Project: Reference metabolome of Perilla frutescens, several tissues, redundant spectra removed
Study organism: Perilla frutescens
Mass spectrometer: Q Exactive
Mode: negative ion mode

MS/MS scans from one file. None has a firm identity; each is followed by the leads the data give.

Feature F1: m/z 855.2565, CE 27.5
285.0404 -> I=100 <C15H9O6->; 461.0725 -> I=49 <C21H17O12->; 286.0439 -> I=10; 462.0758 -> I=6; 133.0296 -> I=5 <C8H5O2->; 151.0038 -> I=3; 85.0296 -> I=3; 113.0245 -> I=2; 71.0138 -> I=2; 175.0393 -> I=2; 149.0244 -> I=1; 199.0403 -> I=1; 435.0924 -> I=1; 357.0617 -> I=1; 109.0294 -> I=1; 327.0501 -> I=1; 107.0140 -> I=1; 217.0501 -> I=1
Annotation: Tentative composition C38H47O22-.

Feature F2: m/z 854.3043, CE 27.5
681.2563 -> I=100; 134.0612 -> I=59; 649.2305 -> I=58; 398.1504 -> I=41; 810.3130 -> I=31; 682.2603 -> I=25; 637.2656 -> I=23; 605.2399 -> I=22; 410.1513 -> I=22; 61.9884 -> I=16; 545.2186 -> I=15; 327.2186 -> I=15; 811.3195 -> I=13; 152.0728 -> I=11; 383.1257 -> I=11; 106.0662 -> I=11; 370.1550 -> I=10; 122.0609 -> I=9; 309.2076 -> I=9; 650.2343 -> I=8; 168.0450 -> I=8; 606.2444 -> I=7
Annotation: Small ions: 134.0612 C8H8NO-, 106.0662 C7H8N-. Formula: undetermined. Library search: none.

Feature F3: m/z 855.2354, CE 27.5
445.1139 -> I=100 <C22H21O10->; 108.0217 -> I=63 <C6H4O2-•>; 152.0116 -> I=48 <C7H4O4-•>; 161.0245 -> I=35 <C9H5O3->; 135.0454 -> I=25 <C8H7O2->; 109.0298 -> I=22 <C6H5O2->; 153.0195 -> I=19 <C7H5O4->; 446.1175 -> I=16; 179.0352 -> I=11 <C9H7O4->; 71.0139 -> I=8 <C3H3O2->; 133.0296 -> I=8 <C8H5O2->; 239.0713 -> I=8 <C15H11O3->; 72.9931 -> I=6 <C2HO3->; 197.0457 -> I=6 <C9H9O5->; 207.0660 -> I=5 <C11H11O4->; 162.0276 -> I=4; 177.0192 -> I=4 <C9H5O4->; 123.0452 -> I=4 <C7H7O2->; 149.0239 -> I=4 <C8H5O3->; 267.0666 -> I=4 <C16H11O4->; 359.0759 -> I=4; 563.3445 -> I=4
Annotation: Tentative composition C41H43O20-.

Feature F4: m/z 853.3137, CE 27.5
73.0295 -> I=100 <C3H5O2->; 147.0453 -> I=95 <C9H7O2->; 71.0138 -> I=76 <C3H3O2->; 189.0558 -> I=56 <C11H9O3->; 101.0245 -> I=53 <C4H5O3->; 413.2185 -> I=42 <C21H33O8->; 161.0608 -> I=41 <C10H9O2->; 83.0138 -> I=27 <C4H3O2->; 113.0245 -> I=23 <C5H5O3->; 371.2077 -> I=23 <C19H31O7->; 131.0503 -> I=17 <C9H7O->; 353.1968 -> I=17 <C19H29O6->; 85.0295 -> I=16 <C4H5O2->; 133.0660 -> I=15 <C9H9O->; 203.0562 -> I=12 <C8H11O6->; 143.0352 -> I=11 <C6H7O4->; 161.0457 -> I=9 <C6H9O5->; 115.0556 -> I=8 <C9H7->; 414.2229 -> I=7; 125.0239 -> I=7 <C6H5O3->; 89.0245 -> I=6 <C3H5O3->; 117.0346 -> I=5 <C8H5O->
Annotation: Tentative composition C40H53O20-.

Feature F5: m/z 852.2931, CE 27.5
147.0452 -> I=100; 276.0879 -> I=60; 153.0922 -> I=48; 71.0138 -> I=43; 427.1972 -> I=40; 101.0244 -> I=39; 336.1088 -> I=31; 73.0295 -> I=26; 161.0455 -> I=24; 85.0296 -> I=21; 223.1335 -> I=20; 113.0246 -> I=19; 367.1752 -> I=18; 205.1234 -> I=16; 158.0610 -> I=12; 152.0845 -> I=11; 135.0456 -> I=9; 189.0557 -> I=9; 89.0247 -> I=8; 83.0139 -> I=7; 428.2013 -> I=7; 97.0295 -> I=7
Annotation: Small ions: 158.0610 C10H8NO-, 113.0246 C5H5O3-, 101.0244 C4H5O3-, 97.0295 C5H5O2-, 89.0247 C3H5O3-, 85.0296 C4H5O2-, 83.0139 C4H3O2-, 73.0295 C3H5O2-, 71.0138 C3H3O2-. Commonly read as 113.0246 (hexuronic acid or hexose fragment), though other structures fit. Formula: undetermined. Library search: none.

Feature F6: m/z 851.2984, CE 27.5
59.0138 -> I=100 <C2H3O2->; 71.0138 -> I=21 <C3H3O2->; 113.0245 -> I=19 <C5H5O3->; 73.0295 -> I=17 <C3H5O2->; 101.0245 -> I=17 <C4H5O3->; 147.0452 -> I=14 <C9H7O2->; 161.0459 -> I=9 <C6H9O5->; 85.0295 -> I=6 <C4H5O2->; 189.0560 -> I=6 <C11H9O3->; 89.0244 -> I=5 <C3H5O3->; 161.0611 -> I=5 <C10H9O2->; 83.0138 -> I=5 <C4H3O2->; 149.0454 -> I=3; 119.0350 -> I=3; 143.0349 -> I=3; 131.0350 -> I=3; 411.2026 -> I=3; 221.0666 -> I=2; 131.0503 -> I=2; 133.0660 -> I=2; 95.0139 -> I=2; 203.0565 -> I=2
Annotation: Tentative composition C40H51O20-.

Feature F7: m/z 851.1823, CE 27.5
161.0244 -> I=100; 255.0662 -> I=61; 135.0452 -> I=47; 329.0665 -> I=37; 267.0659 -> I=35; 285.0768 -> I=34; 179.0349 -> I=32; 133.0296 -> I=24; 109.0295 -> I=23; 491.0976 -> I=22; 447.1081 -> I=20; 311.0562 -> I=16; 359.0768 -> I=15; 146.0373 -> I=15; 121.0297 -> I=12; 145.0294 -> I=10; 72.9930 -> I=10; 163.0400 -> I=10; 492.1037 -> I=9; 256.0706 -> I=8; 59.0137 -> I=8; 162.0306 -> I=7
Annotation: Small ions: 109.0295 C6H5O2-, 72.9930 C2HO3-, 59.0137 C2H3O2-. Formula: undetermined. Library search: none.

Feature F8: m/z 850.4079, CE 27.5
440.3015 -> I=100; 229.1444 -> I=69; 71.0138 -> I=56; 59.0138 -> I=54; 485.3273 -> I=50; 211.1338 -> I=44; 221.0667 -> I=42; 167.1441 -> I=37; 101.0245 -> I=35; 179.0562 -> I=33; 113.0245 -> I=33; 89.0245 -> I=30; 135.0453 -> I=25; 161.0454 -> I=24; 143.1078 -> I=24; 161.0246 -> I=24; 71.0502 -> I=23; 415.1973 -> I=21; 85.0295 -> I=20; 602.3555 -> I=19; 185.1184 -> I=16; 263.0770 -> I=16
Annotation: Small ions: 167.1441 C11H19O-, 143.1078 C8H15O2-, 113.0245 C5H5O3-, 101.0245 C4H5O3-, 89.0245 C3H5O3-, 85.0295 C4H5O2-, 71.0502 C4H7O-, 71.0138 C3H3O2-, 59.0138 C2H3O2-. Commonly read as 113.0245 (hexuronic acid or hexose fragment), 89.0245 (lactate), though other structures fit. Formula: undetermined. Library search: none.
